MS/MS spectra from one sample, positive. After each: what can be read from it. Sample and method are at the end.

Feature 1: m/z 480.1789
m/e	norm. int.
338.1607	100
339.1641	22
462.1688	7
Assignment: Tentative composition C25H27ClN5O3+. Confidence 0.87.
Peak formulas, by exact mass: m/z 338.1607 C18H20N5O2+ (loss of C7H7ClO); m/z 462.1688 C25H25ClN5O2+ (loss of H2O)

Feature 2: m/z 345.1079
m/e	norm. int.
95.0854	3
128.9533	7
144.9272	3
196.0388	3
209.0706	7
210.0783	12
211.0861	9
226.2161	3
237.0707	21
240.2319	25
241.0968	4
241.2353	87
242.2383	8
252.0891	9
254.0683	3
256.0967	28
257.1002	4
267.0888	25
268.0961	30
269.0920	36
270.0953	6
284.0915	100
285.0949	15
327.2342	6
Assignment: Likely formula C17H16N2O6 ([M+H]+, ion C17H17N2O6+). Likely class: Benzene and substituted derivatives. Confidence 0.89.
Peak formulas, by exact mass: m/z 209.0706 C13H9N2O+ (loss of C4H8O5); m/z 210.0783 C13H10N2O+•; m/z 211.0861 C13H11N2O+ (loss of C4H6O5); m/z 241.0968 C14H13N2O2+ (loss of C3H4O4); m/z 256.0967 C15H14NO3+ (loss of C2H3NO3); m/z 267.0888 C16H13NO3+•; m/z 268.0961 C16H14NO3+ (loss of CH3NO3); m/z 269.0920 C15H13N2O3+ (loss of C2H4O3); m/z 284.0915 C16H14NO4+ (loss of CH3NO2)
Structure candidates, most likely first: Dehydronifedipine, COC(=O)c1c(C)nc(C)c(C(=O)OC)c1-c1ccccc1[N+](=O)[O-] as [M+H]+, p=0.47; monohydroxylated nifedipine, COC(=O)C1=C(C)NC(CO)=C(C(=O)OC)C1c1ccccc1[N+](=O)[O-] as [M+H-H2O]+, p=0.05; other, p=0.48

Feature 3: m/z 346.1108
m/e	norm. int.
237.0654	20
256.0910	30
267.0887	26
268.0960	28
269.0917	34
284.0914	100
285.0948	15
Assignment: Likely formula C17H16N2O6 ([M+H]+, ion C17H17N2O6+). The selected precursor is its M+1 isotope peak. Confidence 0.83.
